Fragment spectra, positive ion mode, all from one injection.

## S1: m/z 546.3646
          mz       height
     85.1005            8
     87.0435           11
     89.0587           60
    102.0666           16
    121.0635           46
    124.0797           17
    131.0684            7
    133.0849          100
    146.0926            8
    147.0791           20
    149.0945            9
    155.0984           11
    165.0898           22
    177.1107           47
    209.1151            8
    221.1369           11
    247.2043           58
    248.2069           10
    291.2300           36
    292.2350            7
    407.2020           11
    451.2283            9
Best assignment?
Ranked ion formulas (unconfirmed): C28H52NO9+ (82% of fragment height). Assuming C28H52NO9+: peaks explained: 291.2300 C19H31O2+, 247.2043 C17H27O+, 221.1369 C10H21O5+, 209.1151 C12H17O3+, 177.1107 C8H17O4+, 165.0898 C10H13O2+, 149.0945 C10H13O+, 147.0791 C10H11O+, 133.0849 C6H13O3+, 131.0684 C6H11O3+, 121.0635 C8H9O+, 89.0587 C4H9O2+, 87.0435 C4H7O2+, 85.1005 C6H13+. RT = 6.9 min

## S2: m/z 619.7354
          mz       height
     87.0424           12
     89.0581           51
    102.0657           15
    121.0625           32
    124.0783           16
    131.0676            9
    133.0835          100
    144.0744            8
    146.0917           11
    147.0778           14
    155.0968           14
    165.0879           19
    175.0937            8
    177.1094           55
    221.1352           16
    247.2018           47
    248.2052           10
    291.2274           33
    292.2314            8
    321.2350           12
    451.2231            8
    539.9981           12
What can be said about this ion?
Low-mass fragments fit 89.0581 C4H9O2+, 87.0424 C4H7O2+. RT = 6.8 min

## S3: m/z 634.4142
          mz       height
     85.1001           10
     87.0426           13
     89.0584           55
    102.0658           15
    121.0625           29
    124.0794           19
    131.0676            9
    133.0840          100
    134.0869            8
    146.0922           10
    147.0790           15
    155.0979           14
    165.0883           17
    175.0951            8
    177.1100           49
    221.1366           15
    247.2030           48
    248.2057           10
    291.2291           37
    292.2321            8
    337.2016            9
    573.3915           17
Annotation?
Low-mass fragments fit 89.0584 C4H9O2+, 87.0426 C4H7O2+, 85.1001 C6H13+. RT = 6.8 min

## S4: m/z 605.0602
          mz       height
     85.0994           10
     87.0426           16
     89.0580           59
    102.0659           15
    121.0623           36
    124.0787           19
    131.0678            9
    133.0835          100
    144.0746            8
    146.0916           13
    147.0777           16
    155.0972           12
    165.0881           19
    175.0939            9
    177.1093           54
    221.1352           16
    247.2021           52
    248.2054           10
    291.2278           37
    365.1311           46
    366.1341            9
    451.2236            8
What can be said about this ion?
Low-mass fragments fit 144.0746 C5H10N3O2+, 89.0580 C4H9O2+, 87.0426 C4H7O2+, 85.0994 C6H13+. RT = 6.8 min

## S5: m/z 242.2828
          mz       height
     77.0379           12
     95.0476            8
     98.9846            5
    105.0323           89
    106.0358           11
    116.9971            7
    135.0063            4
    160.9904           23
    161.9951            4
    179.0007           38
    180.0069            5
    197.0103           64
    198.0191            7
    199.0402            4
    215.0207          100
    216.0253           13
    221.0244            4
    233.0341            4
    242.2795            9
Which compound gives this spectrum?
Tentative composition C16H36N+. A better scan would help confirm this. Some main peaks are unassigned, so the spectrum may be mixed. RT = 6.7 min

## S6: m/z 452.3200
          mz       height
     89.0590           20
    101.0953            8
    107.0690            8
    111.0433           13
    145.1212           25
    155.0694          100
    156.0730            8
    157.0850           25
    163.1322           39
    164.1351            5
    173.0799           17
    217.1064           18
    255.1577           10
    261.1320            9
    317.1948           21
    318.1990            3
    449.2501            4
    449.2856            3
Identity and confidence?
Tentatively Bis[2-(2-butoxyethoxy)ethyl] hexandioate, CCCCOCCOCCOC(=O)CCCCC(=O)OCCOCCOCCCC (C22H42O8, [M+NH4]+). A better scan would help confirm this. Estimated probability 0.62. RT = 6.6 min.
Candidates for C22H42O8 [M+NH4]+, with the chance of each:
0.62 Bis[2-(2-butoxyethoxy)ethyl] hexandioate, CCCCOCCOCCOC(=O)CCCCC(=O)OCCOCCOCCCC
0.05 bis[2-[2-(2-methylpropoxy)ethoxy]ethyl] hexanedioate, CC(C)COCCOCCOC(=O)CCCCC(=O)OCCOCCOCC(C)C
0.33 none of these
Assigned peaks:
217.1064 C10H17O5+
173.0799 C8H13O4+
163.1322 C8H19O3+
157.0850 C8H13O3+
155.0694 C8H11O3+
145.1212 C8H17O2+
111.0433 C6H7O2+
107.0690 C4H11O3+
101.0953 C6H13O+
89.0590 C4H9O2+

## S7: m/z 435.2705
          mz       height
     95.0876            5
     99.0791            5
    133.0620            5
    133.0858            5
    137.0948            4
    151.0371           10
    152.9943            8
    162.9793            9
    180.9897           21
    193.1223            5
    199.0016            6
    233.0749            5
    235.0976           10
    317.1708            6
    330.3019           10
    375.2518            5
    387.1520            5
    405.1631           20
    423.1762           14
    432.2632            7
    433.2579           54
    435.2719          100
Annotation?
No confident match or formula. RT = 6.3 min

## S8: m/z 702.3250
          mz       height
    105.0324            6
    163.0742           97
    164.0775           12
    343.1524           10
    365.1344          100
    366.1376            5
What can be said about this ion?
Tentatively Di(propylene glycol) dibenzoate, CC(COCC(C)OC(=O)c1ccccc1)OC(=O)c1ccccc1 (C20H22O5, [2M+NH4]+). Class: Benzene and substituted derivatives. Another ion of the same compound would help confirm this. Estimated probability 0.56. RT = 6.7 min.
Assigned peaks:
343.1524 C20H23O5+
163.0742 C10H11O2+
105.0324 C7H5O+

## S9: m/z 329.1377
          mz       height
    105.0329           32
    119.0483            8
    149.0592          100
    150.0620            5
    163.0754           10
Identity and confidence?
Tentatively 2-(2-benzoyloxyethoxy)ethyl 4-methylbenzoate, Cc1ccc(C(=O)OCCOCCOC(=O)c2ccccc2)cc1 (C19H20O5, [M+H]+). Class: Benzene and substituted derivatives. Estimated probability 0.58. RT = 6.3 min.
Candidates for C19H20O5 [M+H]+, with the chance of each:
0.58 2-(2-benzoyloxyethoxy)ethyl 4-methylbenzoate, Cc1ccc(C(=O)OCCOCCOC(=O)c2ccccc2)cc1
0.42 none of these
Assigned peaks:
163.0754 C10H11O2+ (C9H10O3 lost)
149.0592 C9H9O2+ (C10H12O3 lost)
119.0483 C8H7O+
105.0329 C7H5O+

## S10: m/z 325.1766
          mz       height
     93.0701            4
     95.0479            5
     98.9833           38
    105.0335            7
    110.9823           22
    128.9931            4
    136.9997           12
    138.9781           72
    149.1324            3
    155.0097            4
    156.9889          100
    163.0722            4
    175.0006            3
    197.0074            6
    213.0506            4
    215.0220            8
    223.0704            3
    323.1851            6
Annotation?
Ranked ion formulas (unconfirmed): C14H30O6P+ (85% of fragment height). RT = 6.5 min

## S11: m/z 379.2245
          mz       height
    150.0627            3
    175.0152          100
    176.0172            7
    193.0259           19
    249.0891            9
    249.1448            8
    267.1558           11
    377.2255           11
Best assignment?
Tentative composition C23H32NaO3+. Another ion of the same compound would help confirm this. Estimated probability 0.77. RT = 6.3 min.
Assigned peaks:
249.1448 C13H22NaO3+ (C10H10 lost)
249.0891 C15H14NaO2+ (C8H18O lost)

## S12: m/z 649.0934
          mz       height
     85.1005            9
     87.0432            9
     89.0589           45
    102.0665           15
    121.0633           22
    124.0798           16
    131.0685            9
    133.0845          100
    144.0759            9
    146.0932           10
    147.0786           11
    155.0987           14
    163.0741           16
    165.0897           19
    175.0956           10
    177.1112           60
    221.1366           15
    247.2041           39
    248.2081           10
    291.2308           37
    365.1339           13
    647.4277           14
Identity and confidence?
Low-mass fragments fit 89.0589 C4H9O2+, 87.0432 C4H7O2+, 85.1005 C6H13+. RT = 6.8 min

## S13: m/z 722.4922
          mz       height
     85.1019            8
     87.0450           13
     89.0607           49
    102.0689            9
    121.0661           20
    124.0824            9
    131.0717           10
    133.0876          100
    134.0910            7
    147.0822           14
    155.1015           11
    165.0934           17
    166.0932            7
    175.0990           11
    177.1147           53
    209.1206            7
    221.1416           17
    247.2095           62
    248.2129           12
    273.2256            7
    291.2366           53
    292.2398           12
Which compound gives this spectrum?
Low-mass fragments fit 89.0607 C4H9O2+, 87.0450 C4H7O2+, 85.1019 C6H13+. RT = 6.9 min

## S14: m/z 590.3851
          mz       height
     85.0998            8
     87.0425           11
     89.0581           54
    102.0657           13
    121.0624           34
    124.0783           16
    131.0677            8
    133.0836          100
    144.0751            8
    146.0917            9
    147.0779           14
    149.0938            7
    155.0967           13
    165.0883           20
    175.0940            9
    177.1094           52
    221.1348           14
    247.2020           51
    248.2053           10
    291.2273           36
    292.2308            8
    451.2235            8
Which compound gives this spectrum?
Low-mass fragments fit 89.0581 C4H9O2+, 87.0425 C4H7O2+, 85.0998 C6H13+. RT = 6.8 min

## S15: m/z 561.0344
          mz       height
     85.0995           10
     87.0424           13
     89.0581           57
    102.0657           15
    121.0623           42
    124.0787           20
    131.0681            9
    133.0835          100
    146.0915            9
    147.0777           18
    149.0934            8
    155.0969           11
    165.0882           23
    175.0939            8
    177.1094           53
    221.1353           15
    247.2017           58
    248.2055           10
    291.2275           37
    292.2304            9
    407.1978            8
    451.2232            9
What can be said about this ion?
Low-mass fragments fit 89.0581 C4H9O2+, 87.0424 C4H7O2+, 85.0995 C6H13+. RT = 6.8 min

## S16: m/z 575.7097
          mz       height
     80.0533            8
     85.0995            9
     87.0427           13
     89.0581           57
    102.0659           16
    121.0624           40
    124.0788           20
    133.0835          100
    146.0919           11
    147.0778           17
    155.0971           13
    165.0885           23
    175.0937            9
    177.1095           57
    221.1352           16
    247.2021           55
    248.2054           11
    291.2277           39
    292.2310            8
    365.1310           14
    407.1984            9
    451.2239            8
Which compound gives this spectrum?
Low-mass fragments fit 89.0581 C4H9O2+, 87.0427 C4H7O2+, 85.0995 C6H13+. RT = 6.8 min

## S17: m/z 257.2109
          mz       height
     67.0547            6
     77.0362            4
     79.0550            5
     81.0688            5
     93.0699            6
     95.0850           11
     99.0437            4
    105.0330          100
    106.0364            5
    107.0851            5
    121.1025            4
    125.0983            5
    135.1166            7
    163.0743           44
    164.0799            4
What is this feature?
Low-mass fragments fit 67.0547 C5H7+. RT = 6.2 min

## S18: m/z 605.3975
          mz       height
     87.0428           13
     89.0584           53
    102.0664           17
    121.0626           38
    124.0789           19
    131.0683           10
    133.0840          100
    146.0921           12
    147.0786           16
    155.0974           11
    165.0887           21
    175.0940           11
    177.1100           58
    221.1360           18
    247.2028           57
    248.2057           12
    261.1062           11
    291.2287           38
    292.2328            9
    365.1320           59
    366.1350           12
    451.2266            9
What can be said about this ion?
Low-mass fragments fit 89.0584 C4H9O2+, 87.0428 C4H7O2+. RT = 6.8 min

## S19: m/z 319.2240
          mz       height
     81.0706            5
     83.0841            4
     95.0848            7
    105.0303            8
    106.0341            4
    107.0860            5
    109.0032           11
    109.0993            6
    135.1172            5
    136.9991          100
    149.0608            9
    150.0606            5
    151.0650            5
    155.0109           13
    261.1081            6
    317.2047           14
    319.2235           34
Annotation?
Ranked ion formulas (unconfirmed): C18H32NaO3+ (82% of fragment height). Low-mass fragments fit 81.0706 C6H9+. RT = 6.5 min

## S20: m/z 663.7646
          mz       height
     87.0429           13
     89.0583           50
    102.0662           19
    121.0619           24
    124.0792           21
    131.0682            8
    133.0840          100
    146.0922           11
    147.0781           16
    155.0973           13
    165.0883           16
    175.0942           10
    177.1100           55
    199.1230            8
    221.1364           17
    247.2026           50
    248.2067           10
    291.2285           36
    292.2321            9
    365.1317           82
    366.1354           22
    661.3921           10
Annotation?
Low-mass fragments fit 89.0583 C4H9O2+, 87.0429 C4H7O2+. RT = 6.8 min

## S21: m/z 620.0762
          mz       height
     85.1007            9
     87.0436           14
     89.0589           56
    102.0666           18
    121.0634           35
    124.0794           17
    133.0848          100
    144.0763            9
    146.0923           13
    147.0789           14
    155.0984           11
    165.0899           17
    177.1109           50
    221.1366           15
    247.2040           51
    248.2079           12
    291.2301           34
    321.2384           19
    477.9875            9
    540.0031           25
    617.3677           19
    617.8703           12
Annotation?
Low-mass fragments fit 89.0589 C4H9O2+, 87.0436 C4H7O2+, 85.1007 C6H13+. RT = 6.9 min

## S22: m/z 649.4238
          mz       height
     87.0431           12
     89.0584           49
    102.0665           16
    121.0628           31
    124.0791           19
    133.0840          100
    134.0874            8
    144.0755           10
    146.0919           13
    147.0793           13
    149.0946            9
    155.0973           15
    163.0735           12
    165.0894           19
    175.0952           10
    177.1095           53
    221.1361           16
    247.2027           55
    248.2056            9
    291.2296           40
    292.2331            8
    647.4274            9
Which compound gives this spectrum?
Low-mass fragments fit 89.0584 C4H9O2+, 87.0431 C4H7O2+. RT = 6.8 min

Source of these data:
Species: Homo sapiens
Mass spectrometer: impact
Run details: extract: methanol-water (1:1); method: C18 reverse phase, positive ESI, Bruker Maxis Impact; clinical group: type 1 diabetes; material: feces
Dataset: SEED Grants - - Fecal
Repository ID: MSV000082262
